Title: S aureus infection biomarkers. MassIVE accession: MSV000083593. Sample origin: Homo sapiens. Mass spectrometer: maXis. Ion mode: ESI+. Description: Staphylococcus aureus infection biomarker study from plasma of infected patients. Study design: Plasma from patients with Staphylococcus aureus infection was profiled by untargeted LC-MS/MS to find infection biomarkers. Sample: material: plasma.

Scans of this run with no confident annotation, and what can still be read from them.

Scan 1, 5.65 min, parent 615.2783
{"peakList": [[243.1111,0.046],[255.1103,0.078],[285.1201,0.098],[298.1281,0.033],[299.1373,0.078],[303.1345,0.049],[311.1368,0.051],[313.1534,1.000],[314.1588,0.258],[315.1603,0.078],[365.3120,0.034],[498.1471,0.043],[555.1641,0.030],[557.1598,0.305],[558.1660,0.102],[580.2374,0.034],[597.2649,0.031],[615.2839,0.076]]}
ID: Best ion formula, uncertain: C34H39N4O7+.
Peaks: 243.1111 = C14H15N2O2+ | 255.1103 = C15H15N2O2+ | 299.1373 = C17H19N2O3+ | 311.1368 = C18H19N2O3+ | 313.1534 = C18H21N2O3+ | 615.2839 = C34H39N4O7+ (precursor)

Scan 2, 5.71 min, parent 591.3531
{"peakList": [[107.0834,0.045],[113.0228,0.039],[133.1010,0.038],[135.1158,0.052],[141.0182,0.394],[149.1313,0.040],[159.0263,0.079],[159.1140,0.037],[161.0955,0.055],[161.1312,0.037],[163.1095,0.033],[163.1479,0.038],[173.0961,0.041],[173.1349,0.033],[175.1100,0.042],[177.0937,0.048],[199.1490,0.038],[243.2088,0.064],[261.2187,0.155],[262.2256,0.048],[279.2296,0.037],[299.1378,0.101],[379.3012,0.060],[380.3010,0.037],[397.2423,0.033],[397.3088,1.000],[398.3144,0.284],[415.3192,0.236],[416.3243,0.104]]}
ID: Best ion formula, uncertain: C33H51O9+. Likely class: Steroids and steroid derivatives.
Peaks: 135.1158 = C10H15+ | 141.0182 = C6H5O4+ | 161.0955 = C11H13O+ | 173.0961 = C12H13O+ | 175.1100 = C12H15O+ | 243.2088 = C18H27+ | 261.2187 = C18H29O+ | 397.3088 = C27H41O2+ (C6H10O7 lost) | 415.3192 = C27H43O3+ (C6H8O6 lost)

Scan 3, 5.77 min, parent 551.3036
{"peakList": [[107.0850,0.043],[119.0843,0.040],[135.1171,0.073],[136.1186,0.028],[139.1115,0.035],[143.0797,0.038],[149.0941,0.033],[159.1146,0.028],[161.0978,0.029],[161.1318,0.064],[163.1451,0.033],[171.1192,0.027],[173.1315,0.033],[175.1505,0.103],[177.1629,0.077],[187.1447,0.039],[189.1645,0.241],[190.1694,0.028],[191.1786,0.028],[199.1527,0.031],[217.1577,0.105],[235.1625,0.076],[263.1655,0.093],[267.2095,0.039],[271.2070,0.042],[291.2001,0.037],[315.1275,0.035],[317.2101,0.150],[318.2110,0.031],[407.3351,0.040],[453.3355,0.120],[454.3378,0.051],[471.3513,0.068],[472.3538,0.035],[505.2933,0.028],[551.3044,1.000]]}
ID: Ion C30H47O7S+, likely [M+H]+ of C30H46O7S; structure open. Likely class: Prenol lipids.
Candidates for C30H46O7S [M+H]+, with the chance of each: 0.20 CC1(C(=O)O)CCC2(C)CCC3(C)C(=CC(=O)C4C5(C)CCC(OS(=O)(=O)O)C(C)(C)C5CCC43C)C2C1 (in silico) | 0.80 not listed
Peaks: 107.0850 = C8H11+ | 119.0843 = C9H11+ | 135.1171 = C10H15+ | 139.1115 = C9H15O+ | 161.0978 = C8H17OS+ | 161.1318 = C12H17+ | 171.1192 = C10H19S+ | 173.1315 = C13H17+ | 175.1505 = C10H23S+ | 177.1629 = C13H21+ | 191.1786 = C14H23+ | 217.1577 = C15H21O+ | 263.1655 = C13H27O3S+ | 267.2095 = C20H27+ | 271.2070 = C16H31OS+ | 317.2101 = C20H29O3+ | 453.3355 = C30H45O3+ (H2O4S lost) | 505.2933 = C29H45O5S+ (CH2O2 lost) | 551.3044 = C30H47O7S+ (precursor)

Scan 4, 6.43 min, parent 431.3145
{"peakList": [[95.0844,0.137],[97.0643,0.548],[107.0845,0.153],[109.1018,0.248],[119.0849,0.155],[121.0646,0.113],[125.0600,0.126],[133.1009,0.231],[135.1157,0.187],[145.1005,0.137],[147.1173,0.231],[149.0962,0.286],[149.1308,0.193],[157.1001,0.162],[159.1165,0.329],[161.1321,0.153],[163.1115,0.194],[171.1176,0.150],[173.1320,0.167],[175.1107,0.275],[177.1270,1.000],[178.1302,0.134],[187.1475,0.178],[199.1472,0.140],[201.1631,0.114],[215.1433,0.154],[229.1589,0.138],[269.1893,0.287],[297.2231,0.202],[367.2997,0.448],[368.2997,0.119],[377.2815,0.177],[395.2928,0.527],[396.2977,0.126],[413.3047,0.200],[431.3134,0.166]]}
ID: Likely CC(CCCC(C)C1CCC2C3C(O)CC4=CC(=O)CCC4(C)C3CCC12C)C(=O)O (C27H42O4, [M+H]+).
Candidates for C27H42O4 [M+H]+, with the chance of each: 0.83 CC(CCCC(C)C1CCC2C3C(O)CC4=CC(=O)CCC4(C)C3CCC12C)C(=O)O | 0.07 CC(CCCC(C)C1CCC2C3CCC4=CC(=O)C(O)CC4(C)C3CCC12C)C(=O)O | 0.10 not listed
Peaks: 95.0844 = C7H11+ | 97.0643 = C6H9O+ | 107.0845 = C8H11+ | 119.0849 = C9H11+ | 121.0646 = C8H9O+ | 125.0600 = C7H9O2+ | 133.1009 = C10H13+ | 135.1157 = C10H15+ | 145.1005 = C11H13+ | 149.0962 = C10H13O+ | 157.1001 = C12H13+ | 159.1165 = C12H15+ | 161.1321 = C12H17+ | 163.1115 = C11H15O+ | 173.1320 = C13H17+ | 175.1107 = C12H15O+ | 177.1270 = C12H17O+ | 187.1475 = C14H19+ | 199.1472 = C15H19+ | 201.1631 = C15H21+ | 215.1433 = C15H19O+ | 229.1589 = C16H21O+ | 269.1893 = C19H25O+ (C8H18O3 lost) | 367.2997 = C26H39O+ (CH2O2 + H2O lost) | 377.2815 = C27H37O+ (3 H2O lost) | 395.2928 = C27H39O2+ (2 H2O lost) | 413.3047 = C27H41O3+ (H2O lost) | 431.3134 = C27H43O4+ (precursor)

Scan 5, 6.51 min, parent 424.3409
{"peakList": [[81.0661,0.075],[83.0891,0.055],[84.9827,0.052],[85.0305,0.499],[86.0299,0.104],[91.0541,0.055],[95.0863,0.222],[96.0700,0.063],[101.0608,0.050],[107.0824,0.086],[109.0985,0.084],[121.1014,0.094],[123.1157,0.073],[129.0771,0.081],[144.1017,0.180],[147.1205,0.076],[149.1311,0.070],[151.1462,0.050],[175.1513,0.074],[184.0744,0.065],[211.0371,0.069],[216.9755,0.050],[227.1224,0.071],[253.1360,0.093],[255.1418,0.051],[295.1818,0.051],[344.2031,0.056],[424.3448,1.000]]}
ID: Small ions: 149.1311 C11H17+, 144.1017 C7H14NO2+, 123.1157 C9H15+, 121.1014 C9H13+, 91.0541 C7H7+.

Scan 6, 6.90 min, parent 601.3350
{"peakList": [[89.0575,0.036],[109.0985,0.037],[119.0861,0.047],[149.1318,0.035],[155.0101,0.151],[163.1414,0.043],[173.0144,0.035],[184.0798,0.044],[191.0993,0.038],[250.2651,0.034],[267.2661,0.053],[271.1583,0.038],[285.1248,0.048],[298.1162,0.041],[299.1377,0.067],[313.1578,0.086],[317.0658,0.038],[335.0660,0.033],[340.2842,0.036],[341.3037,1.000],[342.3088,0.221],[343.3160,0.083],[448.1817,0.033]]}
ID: Likely the lipid LPI 18:0 (C27H53O12P, [M+H]+).
Peaks: 155.0101 = C3H8O5P+ | 267.2661 = C18H35O+ | 299.1377 = C15H24O4P+ | 313.1578 = C23H21O+ | 341.3037 = C21H41O3+

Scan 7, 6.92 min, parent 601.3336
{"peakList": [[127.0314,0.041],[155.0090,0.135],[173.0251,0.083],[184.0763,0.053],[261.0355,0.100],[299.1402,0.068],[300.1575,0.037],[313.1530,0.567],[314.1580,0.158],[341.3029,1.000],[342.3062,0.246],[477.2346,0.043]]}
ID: A weak lead: LPI 18:0, C27H53O12P, [M+H]+. This scan alone may not settle the call.
Peaks: 155.0090 = C3H8O5P+ | 261.0355 = C6H14O9P+ | 341.3029 = C21H41O3+

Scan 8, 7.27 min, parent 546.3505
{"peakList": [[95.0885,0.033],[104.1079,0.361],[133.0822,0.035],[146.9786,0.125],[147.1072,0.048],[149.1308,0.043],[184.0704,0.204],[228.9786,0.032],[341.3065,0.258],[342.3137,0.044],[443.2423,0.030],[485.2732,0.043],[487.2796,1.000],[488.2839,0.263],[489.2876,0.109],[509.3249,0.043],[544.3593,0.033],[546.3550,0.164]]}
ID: A weak lead: LPC 18:0, C26H54NO7P, [M+Na]+.
Peaks: 341.3065 = C24H39N+• | 487.2796 = C23H45NaO7P+ (C3H9N lost) | 546.3550 = C26H54NNaO7P+ (precursor)

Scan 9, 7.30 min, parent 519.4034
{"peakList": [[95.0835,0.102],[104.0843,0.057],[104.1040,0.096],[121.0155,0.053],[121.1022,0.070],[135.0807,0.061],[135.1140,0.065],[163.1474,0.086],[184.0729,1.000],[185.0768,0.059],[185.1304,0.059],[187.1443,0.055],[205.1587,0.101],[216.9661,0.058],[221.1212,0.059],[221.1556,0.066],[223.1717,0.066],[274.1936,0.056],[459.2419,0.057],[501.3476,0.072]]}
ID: Small ions: 163.1474 C12H19+, 135.0807 C9H11O+.

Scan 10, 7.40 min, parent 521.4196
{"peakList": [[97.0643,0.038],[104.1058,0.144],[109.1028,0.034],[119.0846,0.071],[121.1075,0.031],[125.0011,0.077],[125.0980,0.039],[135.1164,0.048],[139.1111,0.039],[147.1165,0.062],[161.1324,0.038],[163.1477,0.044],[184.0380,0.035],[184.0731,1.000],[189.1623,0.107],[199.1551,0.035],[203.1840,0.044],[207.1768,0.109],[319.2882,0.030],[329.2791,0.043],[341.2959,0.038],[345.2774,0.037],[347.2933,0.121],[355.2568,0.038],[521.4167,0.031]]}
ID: Small ions: 147.1165 C11H15+, 119.0846 C9H11+, 104.1058 C5H14NO+.

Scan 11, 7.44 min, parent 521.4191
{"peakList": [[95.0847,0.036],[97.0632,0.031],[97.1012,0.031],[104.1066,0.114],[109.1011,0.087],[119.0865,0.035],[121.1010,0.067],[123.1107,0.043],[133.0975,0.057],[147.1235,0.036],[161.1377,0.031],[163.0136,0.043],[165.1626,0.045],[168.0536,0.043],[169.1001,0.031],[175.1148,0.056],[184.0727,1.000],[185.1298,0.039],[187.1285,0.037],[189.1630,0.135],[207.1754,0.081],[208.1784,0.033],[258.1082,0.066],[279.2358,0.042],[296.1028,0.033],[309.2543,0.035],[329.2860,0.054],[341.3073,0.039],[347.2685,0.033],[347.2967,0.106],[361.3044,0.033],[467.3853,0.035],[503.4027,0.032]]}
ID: Small ions: 121.1010 C9H13+, 109.1011 C8H13+, 104.1066 C5H14NO+.

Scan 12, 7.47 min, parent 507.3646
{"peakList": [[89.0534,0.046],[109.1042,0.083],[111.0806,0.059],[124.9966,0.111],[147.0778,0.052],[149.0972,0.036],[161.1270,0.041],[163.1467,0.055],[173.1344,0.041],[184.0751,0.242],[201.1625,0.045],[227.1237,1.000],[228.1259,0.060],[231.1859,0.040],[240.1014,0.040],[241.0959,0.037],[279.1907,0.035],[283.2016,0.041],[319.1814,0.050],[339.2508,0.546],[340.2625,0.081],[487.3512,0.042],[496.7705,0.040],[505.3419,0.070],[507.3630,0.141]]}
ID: Small ions: 163.1467 C12H19+, 111.0806 C7H11O+.

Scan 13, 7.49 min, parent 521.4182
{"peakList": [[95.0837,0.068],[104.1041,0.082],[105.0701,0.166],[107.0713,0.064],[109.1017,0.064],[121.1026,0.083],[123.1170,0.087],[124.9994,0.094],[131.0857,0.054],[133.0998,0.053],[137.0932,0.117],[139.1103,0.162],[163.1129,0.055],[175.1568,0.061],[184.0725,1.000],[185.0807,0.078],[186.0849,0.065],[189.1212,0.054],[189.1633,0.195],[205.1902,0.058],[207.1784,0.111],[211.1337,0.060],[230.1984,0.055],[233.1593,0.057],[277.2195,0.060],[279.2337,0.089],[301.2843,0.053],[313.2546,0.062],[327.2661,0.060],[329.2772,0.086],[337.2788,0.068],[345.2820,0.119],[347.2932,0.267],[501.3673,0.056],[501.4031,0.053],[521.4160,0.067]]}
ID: Small ions: 133.0998 C10H13+, 131.0857 C10H11+, 123.1170 C9H15+, 109.1017 C8H13+, 105.0701 C8H9+.

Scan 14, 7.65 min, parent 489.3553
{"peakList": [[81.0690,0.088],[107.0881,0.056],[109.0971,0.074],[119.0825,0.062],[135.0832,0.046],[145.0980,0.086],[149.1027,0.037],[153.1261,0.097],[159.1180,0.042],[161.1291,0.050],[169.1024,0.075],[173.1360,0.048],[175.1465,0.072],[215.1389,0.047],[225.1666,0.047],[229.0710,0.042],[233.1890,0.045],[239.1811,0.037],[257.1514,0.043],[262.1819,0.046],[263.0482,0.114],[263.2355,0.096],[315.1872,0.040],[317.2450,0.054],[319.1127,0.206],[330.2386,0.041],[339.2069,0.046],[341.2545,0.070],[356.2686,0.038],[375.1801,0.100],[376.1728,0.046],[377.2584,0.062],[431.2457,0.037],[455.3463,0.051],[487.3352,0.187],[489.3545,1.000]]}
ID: Best ion formula, uncertain: C30H49O5+.

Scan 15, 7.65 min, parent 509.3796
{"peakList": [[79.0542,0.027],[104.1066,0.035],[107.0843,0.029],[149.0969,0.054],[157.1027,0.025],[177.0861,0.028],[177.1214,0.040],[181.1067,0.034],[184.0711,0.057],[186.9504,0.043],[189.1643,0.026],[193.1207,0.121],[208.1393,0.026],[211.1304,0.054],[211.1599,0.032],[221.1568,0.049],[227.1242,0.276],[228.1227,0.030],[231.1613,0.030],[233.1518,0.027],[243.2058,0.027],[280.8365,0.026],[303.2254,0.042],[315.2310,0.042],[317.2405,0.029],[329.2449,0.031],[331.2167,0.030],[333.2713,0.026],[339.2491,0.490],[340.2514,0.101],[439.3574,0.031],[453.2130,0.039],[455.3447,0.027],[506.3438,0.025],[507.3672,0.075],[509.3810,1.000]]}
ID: Small ions: 107.0843 C8H11+, 104.1066 C5H14NO+, 79.0542 C6H7+.
